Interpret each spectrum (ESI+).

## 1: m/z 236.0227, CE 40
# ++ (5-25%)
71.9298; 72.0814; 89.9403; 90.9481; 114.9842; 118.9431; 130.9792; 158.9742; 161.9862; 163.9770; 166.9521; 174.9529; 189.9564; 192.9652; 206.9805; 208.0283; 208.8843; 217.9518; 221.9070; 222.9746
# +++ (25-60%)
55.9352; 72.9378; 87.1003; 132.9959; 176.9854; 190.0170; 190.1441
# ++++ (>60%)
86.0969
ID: Reads as inorganic or metal-containing ion. Estimated probability 0.80. The spectrum may be mixed. RT = 171 s

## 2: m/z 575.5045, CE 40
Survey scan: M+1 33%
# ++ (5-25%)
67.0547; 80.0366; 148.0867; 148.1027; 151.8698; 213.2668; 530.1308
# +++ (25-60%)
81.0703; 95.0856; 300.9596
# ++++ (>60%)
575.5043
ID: Ion formula probably C37H67O4+. A better scan would help confirm this. RT = 171 s

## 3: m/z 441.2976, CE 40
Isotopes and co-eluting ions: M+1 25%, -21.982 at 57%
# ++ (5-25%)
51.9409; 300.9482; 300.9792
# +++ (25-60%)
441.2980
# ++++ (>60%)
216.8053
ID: Ion formula probably C26H42NaO4+. This ion alone may not settle the call. Much of the strong signal is not assigned to this ion. RT = 172 s

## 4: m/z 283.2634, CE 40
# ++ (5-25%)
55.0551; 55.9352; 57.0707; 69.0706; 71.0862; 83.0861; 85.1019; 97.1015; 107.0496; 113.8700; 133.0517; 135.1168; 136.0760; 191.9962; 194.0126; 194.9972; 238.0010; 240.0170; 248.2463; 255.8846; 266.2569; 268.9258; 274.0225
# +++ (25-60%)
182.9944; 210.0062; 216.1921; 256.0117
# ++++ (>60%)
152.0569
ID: Ion formula probably C18H35O2+. This spectrum alone may not be enough to confirm it. Much of the strong signal is not assigned to this ion. The spectrum may be mixed. RT = 172 s

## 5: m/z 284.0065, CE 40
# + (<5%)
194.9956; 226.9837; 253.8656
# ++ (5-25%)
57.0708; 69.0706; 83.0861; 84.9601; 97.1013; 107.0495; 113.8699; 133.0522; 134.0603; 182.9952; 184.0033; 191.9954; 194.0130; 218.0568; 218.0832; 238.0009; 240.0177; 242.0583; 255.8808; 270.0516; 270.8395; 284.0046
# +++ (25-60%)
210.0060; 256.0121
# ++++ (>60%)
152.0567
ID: Precursor loses C2H2O3 to 210.0060. Small ions: 107.0495 C7H7O+, 83.0861 C6H11+, 69.0706 C5H9+, 57.0708 C4H9+. No formula scored well. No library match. The spectrum may be mixed. RT = 173 s

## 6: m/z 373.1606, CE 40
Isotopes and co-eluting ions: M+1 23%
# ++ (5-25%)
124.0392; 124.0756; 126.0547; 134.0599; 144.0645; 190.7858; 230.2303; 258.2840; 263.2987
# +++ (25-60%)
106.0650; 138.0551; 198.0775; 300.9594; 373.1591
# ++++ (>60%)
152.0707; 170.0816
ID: Likely formula C16H24N2O8 ([M+H]+, ion C16H25N2O8+). Estimated probability 0.80. RT = 173 s.
Structure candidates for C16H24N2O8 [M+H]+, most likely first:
- CC(=O)NC1C(OCc2cnc(C)c(O)c2CO)OC(CO)C(O)C1O: 48%
- CC(=O)NC1C(OCc2c(CO)cnc(C)c2O)OC(CO)C(O)C1O: 11%
- other: 41%
Peaks:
- 373.1591 C16H25N2O8+ (precursor)
- 198.0775 C9H12NO4+
- 170.0816 C8H12NO3+
- 152.0707 C8H10NO2+
- 138.0551 C7H8NO2+
- 134.0599 C8H8NO+
- 126.0547 C6H8NO2+
- 124.0756 C7H10NO+
- 124.0392 C6H6NO2+
- 106.0650 C7H8N+

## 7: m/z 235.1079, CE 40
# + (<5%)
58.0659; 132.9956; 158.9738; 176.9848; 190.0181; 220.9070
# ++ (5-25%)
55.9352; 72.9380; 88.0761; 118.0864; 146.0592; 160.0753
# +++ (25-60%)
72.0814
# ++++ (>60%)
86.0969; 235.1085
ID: Ion formula probably C12H15N2O3+. A better scan would help confirm this. The spectrum may be mixed. RT = 173 s

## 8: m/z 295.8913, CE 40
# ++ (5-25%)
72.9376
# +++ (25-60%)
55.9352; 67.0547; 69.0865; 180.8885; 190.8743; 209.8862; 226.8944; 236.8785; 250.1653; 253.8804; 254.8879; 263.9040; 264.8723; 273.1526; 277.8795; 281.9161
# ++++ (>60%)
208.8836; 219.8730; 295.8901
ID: Reads as inorganic or metal-containing ion. Estimated probability 0.80. RT = 174 s

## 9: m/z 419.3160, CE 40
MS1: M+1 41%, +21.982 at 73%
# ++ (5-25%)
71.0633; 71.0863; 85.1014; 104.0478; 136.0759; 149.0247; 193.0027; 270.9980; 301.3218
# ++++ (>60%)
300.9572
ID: Ion formula probably C26H43O4+. Much of the strong signal is not assigned to this ion. RT = 174 s

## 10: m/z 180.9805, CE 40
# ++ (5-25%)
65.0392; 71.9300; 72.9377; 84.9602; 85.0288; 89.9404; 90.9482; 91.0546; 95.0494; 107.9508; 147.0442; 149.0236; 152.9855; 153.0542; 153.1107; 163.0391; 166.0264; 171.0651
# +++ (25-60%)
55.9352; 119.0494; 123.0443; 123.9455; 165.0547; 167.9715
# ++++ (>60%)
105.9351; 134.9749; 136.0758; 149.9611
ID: Reads as inorganic or metal-containing ion. Estimated probability 0.80. The spectrum may be mixed. RT = 174 s

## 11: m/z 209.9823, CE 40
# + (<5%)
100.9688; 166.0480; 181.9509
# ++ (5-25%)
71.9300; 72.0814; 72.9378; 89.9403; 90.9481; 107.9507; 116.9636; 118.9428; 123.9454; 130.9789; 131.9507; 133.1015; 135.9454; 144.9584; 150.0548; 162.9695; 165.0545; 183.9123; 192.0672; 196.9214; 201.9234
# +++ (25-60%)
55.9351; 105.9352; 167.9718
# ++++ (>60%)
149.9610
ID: Reads as inorganic or metal-containing ion. Estimated probability 0.80. The spectrum may be mixed. RT = 174 s

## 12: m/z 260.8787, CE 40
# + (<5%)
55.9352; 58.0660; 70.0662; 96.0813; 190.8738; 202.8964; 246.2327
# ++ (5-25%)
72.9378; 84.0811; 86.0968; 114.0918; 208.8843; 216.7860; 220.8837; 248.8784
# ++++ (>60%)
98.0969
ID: No formula scored well. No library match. The spectrum may be mixed. RT = 175 s

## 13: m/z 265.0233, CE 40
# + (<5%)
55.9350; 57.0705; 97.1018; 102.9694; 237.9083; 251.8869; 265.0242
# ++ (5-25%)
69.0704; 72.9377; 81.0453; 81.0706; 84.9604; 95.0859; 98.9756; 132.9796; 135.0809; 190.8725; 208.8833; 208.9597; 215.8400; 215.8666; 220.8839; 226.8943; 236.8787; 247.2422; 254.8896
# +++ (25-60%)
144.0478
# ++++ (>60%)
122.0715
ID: Small ions: 81.0453 C4H5N2+. No formula scored well. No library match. The spectrum may be mixed. RT = 175 s

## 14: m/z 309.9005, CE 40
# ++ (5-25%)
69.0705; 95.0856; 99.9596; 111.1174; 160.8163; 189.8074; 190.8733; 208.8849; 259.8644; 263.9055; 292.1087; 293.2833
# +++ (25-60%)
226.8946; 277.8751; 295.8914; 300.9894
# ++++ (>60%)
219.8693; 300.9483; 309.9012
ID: Reads as inorganic or metal-containing ion. Estimated probability 0.80. The spectrum may be mixed. RT = 175 s

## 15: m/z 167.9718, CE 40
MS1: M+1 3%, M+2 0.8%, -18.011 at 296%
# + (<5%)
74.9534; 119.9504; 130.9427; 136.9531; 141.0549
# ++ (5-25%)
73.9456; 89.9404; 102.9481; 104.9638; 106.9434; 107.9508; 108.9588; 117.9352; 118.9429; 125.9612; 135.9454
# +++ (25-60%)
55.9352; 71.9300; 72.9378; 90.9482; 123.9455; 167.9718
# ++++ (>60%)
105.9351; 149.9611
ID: Reads as inorganic or metal-containing ion. Estimated probability 0.80. RT = 175 s

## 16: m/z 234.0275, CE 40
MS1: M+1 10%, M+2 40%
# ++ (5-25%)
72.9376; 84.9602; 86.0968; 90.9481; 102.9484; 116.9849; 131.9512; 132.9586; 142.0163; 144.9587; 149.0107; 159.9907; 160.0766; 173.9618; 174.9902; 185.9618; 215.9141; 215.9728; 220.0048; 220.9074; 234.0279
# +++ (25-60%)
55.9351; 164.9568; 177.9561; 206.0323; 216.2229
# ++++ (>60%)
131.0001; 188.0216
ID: Reads as inorganic or metal-containing ion. A better scan would help confirm this. Estimated probability 0.78. RT = 176 s

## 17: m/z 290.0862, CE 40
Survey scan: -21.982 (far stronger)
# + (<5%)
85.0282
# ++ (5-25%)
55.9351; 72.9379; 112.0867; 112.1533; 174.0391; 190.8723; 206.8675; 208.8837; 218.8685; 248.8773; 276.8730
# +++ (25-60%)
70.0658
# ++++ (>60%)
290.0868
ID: Tentatively 2'-Deoxyguanosine, N=c1nc(O)c2ncn(C3CC(O)C(CO)O3)c2[nH]1 or a related isomer (C10H13N5O4, [M+Na]+). RT = 176 s

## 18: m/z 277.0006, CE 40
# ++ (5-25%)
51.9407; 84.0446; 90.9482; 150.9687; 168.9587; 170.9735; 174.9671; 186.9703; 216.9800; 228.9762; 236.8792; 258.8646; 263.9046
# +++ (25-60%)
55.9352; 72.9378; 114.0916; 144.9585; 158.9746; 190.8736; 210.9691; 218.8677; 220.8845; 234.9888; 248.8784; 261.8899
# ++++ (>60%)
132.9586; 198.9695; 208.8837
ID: Reads as inorganic or metal-containing ion. Estimated probability 0.80. The spectrum may be mixed. RT = 176 s

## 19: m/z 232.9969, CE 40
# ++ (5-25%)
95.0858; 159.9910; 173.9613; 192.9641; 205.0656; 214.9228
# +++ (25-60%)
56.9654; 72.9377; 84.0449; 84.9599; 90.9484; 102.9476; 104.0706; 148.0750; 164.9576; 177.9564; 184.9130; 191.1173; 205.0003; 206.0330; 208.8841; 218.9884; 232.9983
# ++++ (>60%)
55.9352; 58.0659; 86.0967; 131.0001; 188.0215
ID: Precursor loses C6H8O6 to 56.9654. Small ions: 84.0449 C4H6NO+. No formula scored well. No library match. The spectrum may be mixed. RT = 176 s

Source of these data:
Source: Triticum aestivum
MS platform: Thermo Q Exactive HF-X Orbitrap
Extract: 80% methanol
Material: grain
Method: positive polarity, C18
Strain: Zhengmai 7698
This injection: cultivar: ZM7698; sample source: wheat grains
Title: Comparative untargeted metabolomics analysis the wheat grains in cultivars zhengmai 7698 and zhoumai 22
